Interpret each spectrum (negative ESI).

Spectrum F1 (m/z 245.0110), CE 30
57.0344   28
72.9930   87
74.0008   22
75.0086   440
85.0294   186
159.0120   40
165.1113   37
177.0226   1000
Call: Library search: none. Formula: undetermined. Small ions: 85.0294 C4H5O2-, 75.0086 C2H3O3-, 72.9930 C2HO3-.

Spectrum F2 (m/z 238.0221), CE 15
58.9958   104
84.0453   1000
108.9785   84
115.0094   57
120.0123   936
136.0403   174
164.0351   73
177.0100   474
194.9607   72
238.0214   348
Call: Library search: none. Ranked ion formulas (unconfirmed): C7H12NO4S2- (70% of fragment height). Top candidate: [M-H]- of C7H13NO4S2. Assuming C7H12NO4S2-: fragment formulas: 136.0403 C7H6NO2-, 120.0123 C3H6NO2S-, 84.0453 C4H6NO-.

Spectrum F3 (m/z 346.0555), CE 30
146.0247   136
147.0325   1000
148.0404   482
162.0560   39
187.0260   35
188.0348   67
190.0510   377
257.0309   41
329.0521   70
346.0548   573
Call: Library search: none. Ranked ion formulas (unconfirmed): C16H12NO8- (97% of fragment height).

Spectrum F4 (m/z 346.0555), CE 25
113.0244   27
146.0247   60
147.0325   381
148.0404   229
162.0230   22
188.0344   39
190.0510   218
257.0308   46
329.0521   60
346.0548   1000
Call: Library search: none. Ranked ion formulas (unconfirmed): C16H12NO8- (96% of fragment height). Top candidate: [M-H]- of C16H13NO8. Small ions: 113.0244 C5H5O3-.

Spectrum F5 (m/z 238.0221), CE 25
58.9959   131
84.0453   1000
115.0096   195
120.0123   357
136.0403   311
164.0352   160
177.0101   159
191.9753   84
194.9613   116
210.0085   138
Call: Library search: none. Ranked ion formulas (unconfirmed): C7H12NO4S2- (60% of fragment height). Small ions: 84.0453 C4H6NO-.

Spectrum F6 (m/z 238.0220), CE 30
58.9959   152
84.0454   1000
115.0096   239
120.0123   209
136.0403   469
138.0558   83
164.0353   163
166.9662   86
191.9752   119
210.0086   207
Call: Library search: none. Ranked ion formulas (unconfirmed): C7H12NO4S2- (63% of fragment height). Small ions: 84.0454 C4H6NO-.

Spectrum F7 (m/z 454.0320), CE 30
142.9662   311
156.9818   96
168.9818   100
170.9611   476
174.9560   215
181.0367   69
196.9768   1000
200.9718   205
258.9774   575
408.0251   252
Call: Likely inorganic or metal-containing ion.

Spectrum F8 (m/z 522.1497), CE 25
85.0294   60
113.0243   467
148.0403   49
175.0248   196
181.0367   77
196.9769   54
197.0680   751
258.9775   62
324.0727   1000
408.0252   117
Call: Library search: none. Formula: undetermined. Small ions: 113.0243 C5H5O3-, 85.0294 C4H5O2-. Possible markers: 113.0243 (hexuronic acid or hexose fragment).

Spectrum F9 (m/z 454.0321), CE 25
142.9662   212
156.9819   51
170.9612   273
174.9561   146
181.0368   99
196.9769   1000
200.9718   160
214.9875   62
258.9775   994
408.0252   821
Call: Likely inorganic or metal-containing ion.

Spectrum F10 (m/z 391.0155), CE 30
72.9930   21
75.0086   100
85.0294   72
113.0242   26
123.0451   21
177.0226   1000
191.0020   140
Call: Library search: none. Ranked ion formulas (unconfirmed): C14H15O9S2- (93% of fragment height). Small ions: 85.0294 C4H5O2-, 75.0086 C2H3O3-.

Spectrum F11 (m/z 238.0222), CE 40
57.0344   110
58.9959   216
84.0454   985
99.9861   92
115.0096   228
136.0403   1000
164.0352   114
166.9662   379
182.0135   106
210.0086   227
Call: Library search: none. Formula: undetermined. Small ions: 84.0454 C4H6NO-, 57.0344 C3H5O-.

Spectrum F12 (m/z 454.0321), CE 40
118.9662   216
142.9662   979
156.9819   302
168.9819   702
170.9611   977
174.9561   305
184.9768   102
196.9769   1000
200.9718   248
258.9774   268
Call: Likely inorganic or metal-containing ion.

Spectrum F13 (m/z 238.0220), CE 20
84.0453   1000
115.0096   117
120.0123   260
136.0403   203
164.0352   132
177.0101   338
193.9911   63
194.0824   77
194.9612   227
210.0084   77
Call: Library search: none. Ranked ion formulas (unconfirmed): C7H12NO4S2- (57% of fragment height). Top candidate: [M-H]- of C7H13NO4S2. Small ions: 84.0453 C4H6NO-.

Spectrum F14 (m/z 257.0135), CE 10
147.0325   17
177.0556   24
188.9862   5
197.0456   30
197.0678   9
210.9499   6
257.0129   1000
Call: Assigned ions: 197.0456 C9H9O5-, 188.9862 C6H5O5S-, 177.0556 C10H9O3-. Likely formula C10H10O6S ([M-H]-, ion C10H9O6S-).

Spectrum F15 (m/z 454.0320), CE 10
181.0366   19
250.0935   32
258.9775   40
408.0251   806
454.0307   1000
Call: Likely inorganic or metal-containing ion. A better scan would help confirm this.

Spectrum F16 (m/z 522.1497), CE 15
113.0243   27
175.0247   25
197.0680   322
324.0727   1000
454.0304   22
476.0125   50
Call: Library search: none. Ranked ion formulas (unconfirmed): C20H28NO15- (80% of fragment height).

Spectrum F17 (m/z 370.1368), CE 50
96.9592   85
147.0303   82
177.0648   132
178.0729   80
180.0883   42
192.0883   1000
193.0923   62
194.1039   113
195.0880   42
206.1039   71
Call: Best ion formula, uncertain: C14H20N5O7-.
Ranked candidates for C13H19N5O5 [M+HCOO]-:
- CN(CCO)c1ncnc2c1ncn2C1OC(CO)C(O)C1O, p=0.20
- none of these, p=0.80

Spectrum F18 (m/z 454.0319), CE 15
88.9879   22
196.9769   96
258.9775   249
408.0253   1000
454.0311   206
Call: Likely inorganic or metal-containing ion. A better scan would help confirm this.

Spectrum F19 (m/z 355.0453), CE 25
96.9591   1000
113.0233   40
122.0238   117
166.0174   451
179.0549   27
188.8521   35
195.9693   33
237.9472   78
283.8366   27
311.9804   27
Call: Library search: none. Ranked ion formulas (unconfirmed): C10H15N2O10S- (66% of fragment height).

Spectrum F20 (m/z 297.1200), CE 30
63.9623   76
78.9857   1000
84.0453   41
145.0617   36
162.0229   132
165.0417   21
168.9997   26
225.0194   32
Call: Best ion formula, uncertain: C12H25O4S2-.

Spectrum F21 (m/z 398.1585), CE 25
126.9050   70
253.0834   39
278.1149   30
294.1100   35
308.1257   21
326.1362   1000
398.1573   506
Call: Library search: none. Ranked ion formulas (unconfirmed): C15H29NO9P- (80% of fragment height); C17H24N3O8- (80% of fragment height); C18H28N3O3S2- (86% of fragment height).

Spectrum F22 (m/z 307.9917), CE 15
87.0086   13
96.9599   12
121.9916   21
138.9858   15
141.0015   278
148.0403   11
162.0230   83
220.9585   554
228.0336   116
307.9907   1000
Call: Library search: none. Ranked ion formulas (unconfirmed): C9H10NO7S2- (94% of fragment height). Mass differences fit SO3 to 228.0336.

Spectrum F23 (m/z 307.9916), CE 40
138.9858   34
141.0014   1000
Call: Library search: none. Ranked ion formulas (unconfirmed): C9H10NO7S2- (100% of fragment height).

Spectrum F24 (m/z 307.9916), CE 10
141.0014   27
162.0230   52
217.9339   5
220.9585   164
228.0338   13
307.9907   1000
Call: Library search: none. Ranked ion formulas (unconfirmed): C9H10NO7S2- (100% of fragment height).

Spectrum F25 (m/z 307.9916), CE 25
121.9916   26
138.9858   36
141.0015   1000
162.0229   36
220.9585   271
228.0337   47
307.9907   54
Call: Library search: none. Ranked ion formulas (unconfirmed): C9H10NO7S2- (100% of fragment height).

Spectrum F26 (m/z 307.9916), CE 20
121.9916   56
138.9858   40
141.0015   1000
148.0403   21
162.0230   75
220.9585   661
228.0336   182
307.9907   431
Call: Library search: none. Ranked ion formulas (unconfirmed): C9H10NO7S2- (97% of fragment height). Mass differences fit SO3 to 228.0336.

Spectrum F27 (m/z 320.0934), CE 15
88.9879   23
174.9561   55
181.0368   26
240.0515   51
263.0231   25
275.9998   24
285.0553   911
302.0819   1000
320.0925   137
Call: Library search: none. Ranked ion formulas (unconfirmed): C19H14NO4- (68% of fragment height); C11H18N3O6S- (78% of fragment height). Top candidate: [M-H]- of C19H15NO4. Mass differences fit H2O to 302.0819, H2O + NH3 to 285.0553.

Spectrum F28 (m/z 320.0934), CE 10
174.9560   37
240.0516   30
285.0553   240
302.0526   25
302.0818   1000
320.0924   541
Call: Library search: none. Ranked ion formulas (unconfirmed): C19H14NO4- (68% of fragment height); C11H18N3O6S- (75% of fragment height). Top candidate: [M-H]- of C19H15NO4. Mass differences fit H2O to 302.0818, H2O + NH3 to 285.0553.

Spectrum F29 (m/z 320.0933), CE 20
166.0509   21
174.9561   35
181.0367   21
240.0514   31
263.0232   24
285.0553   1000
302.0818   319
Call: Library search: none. Ranked ion formulas (unconfirmed): C11H18N3O6S- (83% of fragment height). Mass differences fit H2O to 302.0818, H2O + NH3 to 285.0553.

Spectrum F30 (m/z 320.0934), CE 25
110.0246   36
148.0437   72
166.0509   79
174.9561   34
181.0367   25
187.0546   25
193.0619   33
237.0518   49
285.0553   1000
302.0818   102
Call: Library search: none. Ranked ion formulas (unconfirmed): C11H18N3O6S- (96% of fragment height). Top candidate: [M-H]- of C11H19N3O6S. Mass differences fit H2O to 302.0818, H2O + NH3 to 285.0553.

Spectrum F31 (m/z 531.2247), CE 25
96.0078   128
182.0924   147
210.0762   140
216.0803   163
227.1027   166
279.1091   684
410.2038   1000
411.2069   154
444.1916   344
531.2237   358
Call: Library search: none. Formula: undetermined.

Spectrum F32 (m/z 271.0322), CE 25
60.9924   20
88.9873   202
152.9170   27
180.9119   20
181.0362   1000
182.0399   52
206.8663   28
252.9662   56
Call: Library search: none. Ranked ion formulas (unconfirmed): C8H15O6S2- (46% of fragment height).

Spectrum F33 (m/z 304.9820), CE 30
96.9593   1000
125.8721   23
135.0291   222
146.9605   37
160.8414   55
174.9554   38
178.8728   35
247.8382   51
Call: Likely inorganic or metal-containing ion.

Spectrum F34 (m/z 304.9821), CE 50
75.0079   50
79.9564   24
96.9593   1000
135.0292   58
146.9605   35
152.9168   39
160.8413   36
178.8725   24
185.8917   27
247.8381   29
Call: Likely inorganic or metal-containing ion.

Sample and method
Organism listed for the study: Homo sapiens
Title: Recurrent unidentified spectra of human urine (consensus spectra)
